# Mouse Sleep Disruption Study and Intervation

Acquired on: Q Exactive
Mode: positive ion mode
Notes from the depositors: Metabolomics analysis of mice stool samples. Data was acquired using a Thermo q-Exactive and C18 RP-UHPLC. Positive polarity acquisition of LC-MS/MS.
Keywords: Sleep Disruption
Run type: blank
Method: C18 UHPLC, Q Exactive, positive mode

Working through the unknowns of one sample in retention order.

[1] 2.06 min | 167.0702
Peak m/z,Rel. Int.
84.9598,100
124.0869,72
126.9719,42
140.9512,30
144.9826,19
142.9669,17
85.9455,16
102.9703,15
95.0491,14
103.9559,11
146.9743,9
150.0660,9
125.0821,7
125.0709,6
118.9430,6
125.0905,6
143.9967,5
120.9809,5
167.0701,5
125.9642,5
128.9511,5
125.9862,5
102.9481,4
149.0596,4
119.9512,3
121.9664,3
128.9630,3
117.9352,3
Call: Best ion formula, uncertain: C9H11O3+. Some main peaks are unassigned, so the spectrum may be mixed.

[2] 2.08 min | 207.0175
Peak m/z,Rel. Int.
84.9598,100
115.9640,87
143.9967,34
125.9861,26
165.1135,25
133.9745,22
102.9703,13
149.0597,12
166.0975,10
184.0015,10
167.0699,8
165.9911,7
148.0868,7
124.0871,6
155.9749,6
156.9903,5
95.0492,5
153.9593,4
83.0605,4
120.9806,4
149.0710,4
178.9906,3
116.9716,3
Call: Reads as inorganic or metal-containing ion. A better scan would help confirm this.

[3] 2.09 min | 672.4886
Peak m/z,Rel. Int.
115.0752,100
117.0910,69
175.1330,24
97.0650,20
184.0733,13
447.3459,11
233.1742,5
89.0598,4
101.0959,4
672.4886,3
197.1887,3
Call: C33H70NO12+; most likely C33H66O12 as [M+NH4]+. No structure assigned.
Structure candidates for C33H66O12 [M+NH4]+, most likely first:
- 0.13 CC(O)COC(C)COC(C)COC(C)COC(C)COC(C)COC(C)COC(C)COC(C)COC(C)COCC1CO1 (in silico)
- 0.87 other
Peak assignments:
- 97.0650 C6H9O+
- 115.0752 C6H11O2+
- 117.0910 C6H13O2+
- 175.1330 C9H19O3+
- 184.0733 C9H12O4+•
- 233.1742 C12H25O4+
- 672.4886 C33H70NO12+ precursor

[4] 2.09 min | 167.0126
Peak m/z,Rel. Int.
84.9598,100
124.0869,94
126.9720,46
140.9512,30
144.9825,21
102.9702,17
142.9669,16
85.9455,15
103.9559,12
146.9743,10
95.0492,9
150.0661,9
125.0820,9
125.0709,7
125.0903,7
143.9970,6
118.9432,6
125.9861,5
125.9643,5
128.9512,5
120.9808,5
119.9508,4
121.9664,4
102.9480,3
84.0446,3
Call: Reads as inorganic or metal-containing ion.

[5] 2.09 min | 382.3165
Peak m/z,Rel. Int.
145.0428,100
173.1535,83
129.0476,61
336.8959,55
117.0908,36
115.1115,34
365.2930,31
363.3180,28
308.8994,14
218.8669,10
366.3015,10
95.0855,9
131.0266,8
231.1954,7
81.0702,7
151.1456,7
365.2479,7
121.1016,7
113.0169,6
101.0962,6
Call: Unknown.

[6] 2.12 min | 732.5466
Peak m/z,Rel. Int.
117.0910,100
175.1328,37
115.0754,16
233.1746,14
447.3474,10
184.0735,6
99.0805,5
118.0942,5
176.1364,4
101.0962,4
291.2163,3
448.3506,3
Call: Tentatively PPG (12), CC(O)COC(C)COC(C)COC(C)COC(C)COC(C)COC(C)COC(C)COC(C)COC(C)COC(C)COC(C)CO (C36H74O13, [M+NH4]+). Class: Organooxygen compounds.
Structure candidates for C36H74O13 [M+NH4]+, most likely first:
- 0.68 PPG (12), CC(O)COC(C)COC(C)COC(C)COC(C)COC(C)COC(C)COC(C)COC(C)COC(C)COC(C)COC(C)CO
- 0.05 OCCCOCCCOCCCOCCCOCCCOCCCOCCCOCCCOCCCOCCCOCCCOCCCO
- 0.27 other
Peak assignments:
- 99.0805 C6H11O+
- 115.0754 C6H11O2+
- 117.0910 C6H13O2+
- 175.1328 C9H19O3+
- 233.1746 C12H25O4+

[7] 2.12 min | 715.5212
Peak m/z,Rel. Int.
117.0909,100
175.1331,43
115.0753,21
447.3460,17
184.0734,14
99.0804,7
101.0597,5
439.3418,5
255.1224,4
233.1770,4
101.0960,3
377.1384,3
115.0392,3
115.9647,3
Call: Tentatively PPG (12), CC(O)COC(C)COC(C)COC(C)COC(C)COC(C)COC(C)COC(C)COC(C)COC(C)COC(C)COC(C)CO (C36H74O13, [M+H]+). Class: Organooxygen compounds.
Structure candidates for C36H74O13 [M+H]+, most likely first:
- 0.67 PPG (12), CC(O)COC(C)COC(C)COC(C)COC(C)COC(C)COC(C)COC(C)COC(C)COC(C)COC(C)COC(C)CO
- 0.33 other
Peak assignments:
- 99.0804 C6H11O+
- 101.0597 C5H9O2+
- 115.0753 C6H11O2+
- 117.0909 C6H13O2+
- 175.1331 C9H19O3+
- 184.0734 C9H12O4+•

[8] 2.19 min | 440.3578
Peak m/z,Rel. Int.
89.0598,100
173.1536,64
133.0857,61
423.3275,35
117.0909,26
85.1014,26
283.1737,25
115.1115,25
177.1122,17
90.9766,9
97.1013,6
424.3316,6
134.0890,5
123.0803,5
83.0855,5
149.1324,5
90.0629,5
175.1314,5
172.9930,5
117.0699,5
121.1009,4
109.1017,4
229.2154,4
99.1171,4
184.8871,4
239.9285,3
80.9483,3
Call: Tentatively CCCCCCCCCCOCCOCCOCCOCCOCCOCCO or a related isomer (C22H46O7, [M+NH4]+). Class: Organooxygen compounds.
Structure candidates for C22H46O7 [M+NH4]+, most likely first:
- 0.44 CCCCCCCCCCOCCOCCOCCOCCOCCOCCO
- 0.05 CC(C)CCCCCCCOCCOCCOCCOCCOCCOCCO
- 0.51 other
Peak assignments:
- 83.0855 C6H11+
- 85.1014 C6H13+
- 89.0598 C4H9O2+
- 97.1013 C7H13+
- 109.1017 C8H13+
- 115.1115 C7H15O+
- 117.0699 C9H9+
- 117.0909 C6H13O2+
- 121.1009 C9H13+
- 123.0803 C8H11O+
- 133.0857 C6H13O3+
- 149.1324 C11H17+
- 173.1536 C10H21O2+
- 177.1122 C8H17O4+
- 283.1737 C12H27O7+ (C10H23N lost)

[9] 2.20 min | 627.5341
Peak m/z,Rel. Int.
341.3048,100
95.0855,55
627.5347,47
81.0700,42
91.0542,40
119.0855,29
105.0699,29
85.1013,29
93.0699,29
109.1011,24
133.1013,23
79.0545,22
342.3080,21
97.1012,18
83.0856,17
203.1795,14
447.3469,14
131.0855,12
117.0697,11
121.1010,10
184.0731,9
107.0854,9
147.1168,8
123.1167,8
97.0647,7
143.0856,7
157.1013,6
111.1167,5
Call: Best ion formula, uncertain: C41H71O4+.
Peak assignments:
- 79.0545 C6H7+
- 81.0700 C6H9+
- 83.0856 C6H11+
- 85.1013 C6H13+
- 91.0542 C7H7+
- 93.0699 C7H9+
- 95.0855 C7H11+
- 97.0647 C6H9O+
- 97.1012 C7H13+
- 105.0699 C8H9+
- 107.0854 C8H11+
- 109.1011 C8H13+
- 111.1167 C8H15+
- 117.0697 C9H9+
- 119.0855 C9H11+
- 121.1010 C9H13+
- 123.1167 C9H15+
- 131.0855 C10H11+
- 133.1013 C10H13+
- 143.0856 C11H11+
- 147.1168 C11H15+
- 157.1013 C12H13+
- 203.1795 C15H23+
- 341.3048 C21H41O3+
- 447.3469 C28H47O4+ (C13H24 lost)
- 627.5347 C41H71O4+ precursor

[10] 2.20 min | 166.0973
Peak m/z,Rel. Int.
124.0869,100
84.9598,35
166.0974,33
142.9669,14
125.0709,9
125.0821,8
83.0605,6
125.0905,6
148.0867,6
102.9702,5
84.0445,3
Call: Best ion formula, uncertain: C8H12N3O+.
Structure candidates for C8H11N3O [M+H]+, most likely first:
- 0.04 N-(4,6-dimethylpyrimidin-2-yl)acetamide, CC(=O)Nc1nc(C)cc(C)n1
- 0.03 1-(4,6-dimethyl-1,3,5-triazin-2-yl)propan-2-one, CC(=O)Cc1nc(C)nc(C)n1
- 0.03 N-(2,6-dimethylpyrimidin-4-yl)acetamide, CC(=O)Nc1cc(C)nc(C)n1 (in silico)
- 0.90 other
Peak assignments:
- 83.0605 C4H7N2+ (C4H5NO lost)
- 124.0869 C6H10N3+ (C2H2O lost)
- 125.0709 C6H9N2O+ (C2H3N lost)
- 148.0867 C8H10N3+ (H2O lost)
- 166.0974 C8H12N3O+ precursor

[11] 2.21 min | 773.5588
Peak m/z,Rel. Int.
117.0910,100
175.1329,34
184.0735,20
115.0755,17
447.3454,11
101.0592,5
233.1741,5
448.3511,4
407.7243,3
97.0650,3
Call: Tentatively CC(O)COC(C)COC(C)COC(C)COC(C)COC(C)COC(C)COC(C)COC(C)COC(C)COC(C)COC(C)COC(C)CO (C39H80O14, [M+H]+).
Structure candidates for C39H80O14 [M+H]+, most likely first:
- 0.62 CC(O)COC(C)COC(C)COC(C)COC(C)COC(C)COC(C)COC(C)COC(C)COC(C)COC(C)COC(C)COC(C)CO
- 0.38 other
Peak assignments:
- 101.0592 C5H9O2+
- 115.0755 C6H11O2+
- 117.0910 C6H13O2+
- 175.1329 C9H19O3+
- 184.0735 C9H12O4+•
- 233.1741 C12H25O4+

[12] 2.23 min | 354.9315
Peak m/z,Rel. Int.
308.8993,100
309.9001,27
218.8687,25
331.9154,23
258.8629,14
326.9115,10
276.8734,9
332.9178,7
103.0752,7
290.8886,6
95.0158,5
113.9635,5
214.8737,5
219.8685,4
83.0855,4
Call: Reads as inorganic or metal-containing ion.

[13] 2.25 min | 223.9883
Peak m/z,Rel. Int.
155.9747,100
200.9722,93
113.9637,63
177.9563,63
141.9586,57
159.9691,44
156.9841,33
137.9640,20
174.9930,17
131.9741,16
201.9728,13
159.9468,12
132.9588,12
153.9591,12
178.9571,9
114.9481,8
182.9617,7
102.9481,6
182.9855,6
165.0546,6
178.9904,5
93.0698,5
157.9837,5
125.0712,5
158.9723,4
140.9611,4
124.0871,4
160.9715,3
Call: Reads as inorganic or metal-containing ion.

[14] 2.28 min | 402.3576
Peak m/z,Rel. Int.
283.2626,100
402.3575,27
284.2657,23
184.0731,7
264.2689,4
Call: Tentatively 2-hexadecanoyloxyethyl-bis(2-hydroxyethyl)-methylazanium, CCCCCCCCCCCCCCCC(=O)OCC[N+](C)(CCO)CCO or a related isomer (C23H48NO4, [M]+).
Structure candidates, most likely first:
- 0.70 2-hexadecanoyloxyethyl-bis(2-hydroxyethyl)-methylazanium, CCCCCCCCCCCCCCCC(=O)OCC[N+](C)(CCO)CCO as [M]+
- 0.05 2-[2-[2-(methylamino)ethoxy]ethoxy]ethyl hexadecanoate, CCCCCCCCCCCCCCCC(=O)OCCOCCOCCNC as [M+H]+
- 0.25 other
Peak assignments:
- 283.2626 C18H35O2+ (C5H13NO2 lost)
- 402.3575 C23H48NO4+ precursor

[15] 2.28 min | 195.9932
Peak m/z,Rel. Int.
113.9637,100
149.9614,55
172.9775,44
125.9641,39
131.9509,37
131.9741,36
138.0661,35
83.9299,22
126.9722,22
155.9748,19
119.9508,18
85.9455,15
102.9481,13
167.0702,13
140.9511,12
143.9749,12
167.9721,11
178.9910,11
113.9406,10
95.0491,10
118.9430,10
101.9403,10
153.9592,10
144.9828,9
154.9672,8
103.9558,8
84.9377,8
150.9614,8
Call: Reads as inorganic or metal-containing ion.

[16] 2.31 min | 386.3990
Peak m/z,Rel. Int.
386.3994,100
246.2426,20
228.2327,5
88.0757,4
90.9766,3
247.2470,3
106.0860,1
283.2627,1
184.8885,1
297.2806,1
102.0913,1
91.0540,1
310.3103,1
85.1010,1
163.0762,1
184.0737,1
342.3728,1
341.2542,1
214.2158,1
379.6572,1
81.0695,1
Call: Tentatively didecyl-bis(2-hydroxyethyl)azanium, CCCCCCCCCC[N+](CCO)(CCO)CCCCCCCCCC or a related isomer (C24H52NO2, [M]+). Class: Organonitrogen compounds.
Structure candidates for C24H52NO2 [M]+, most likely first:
- 0.69 didecyl-bis(2-hydroxyethyl)azanium, CCCCCCCCCC[N+](CCO)(CCO)CCCCCCCCCC
- 0.31 other
Peak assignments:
- 85.1010 C6H13+
- 88.0757 C4H10NO+
- 102.0913 C5H12NO+
- 106.0860 C4H12NO2+
- 228.2327 C14H30NO+ (C10H22O lost)
- 246.2426 C14H32NO2+ (C10H20 lost)
- 386.3994 C24H52NO2+ precursor

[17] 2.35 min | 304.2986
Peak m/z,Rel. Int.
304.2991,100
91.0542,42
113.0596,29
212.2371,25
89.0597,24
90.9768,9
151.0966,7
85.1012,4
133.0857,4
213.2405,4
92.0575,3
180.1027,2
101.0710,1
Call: Likely Benzododecinium, CCCCCCCCCCCC[N+](C)(C)Cc1ccccc1 or a close isomer (C21H38N, [M]+). Class: Benzene and substituted derivatives.
Structure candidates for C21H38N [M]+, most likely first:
- 0.83 Benzododecinium, CCCCCCCCCCCC[N+](C)(C)Cc1ccccc1
- 0.17 other
Peak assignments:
- 85.1012 C6H13+
- 91.0542 C7H7+
- 212.2371 C14H30N+ (C7H8 lost)
- 304.2991 C21H38N+ precursor

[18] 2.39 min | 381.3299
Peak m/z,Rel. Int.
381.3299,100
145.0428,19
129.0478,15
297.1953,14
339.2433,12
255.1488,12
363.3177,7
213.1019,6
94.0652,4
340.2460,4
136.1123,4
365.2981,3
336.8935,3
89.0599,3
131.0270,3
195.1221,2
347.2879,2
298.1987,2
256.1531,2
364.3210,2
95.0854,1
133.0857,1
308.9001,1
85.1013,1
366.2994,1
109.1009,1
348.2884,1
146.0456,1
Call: No confident match or formula.

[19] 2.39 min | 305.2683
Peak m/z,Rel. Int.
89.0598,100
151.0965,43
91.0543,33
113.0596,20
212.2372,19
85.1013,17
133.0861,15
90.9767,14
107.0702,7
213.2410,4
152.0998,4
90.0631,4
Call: Tentatively 2-[2-(2-undecoxyethoxy)ethoxy]ethanol, CCCCCCCCCCCOCCOCCOCCO or a related isomer (C17H36O4, [M+H]+).
Structure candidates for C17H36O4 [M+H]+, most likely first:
- 0.62 2-[2-(2-undecoxyethoxy)ethoxy]ethanol, CCCCCCCCCCCOCCOCCOCCO
- 0.38 other
Peak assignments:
- 85.1013 C6H13+
- 91.0543 C7H7+
- 107.0702 C4H11O3+ (C13H26O lost)
- 113.0596 C6H9O2+ (C11H28O2 lost)
- 151.0965 C6H15O4+ (C11H22 lost)
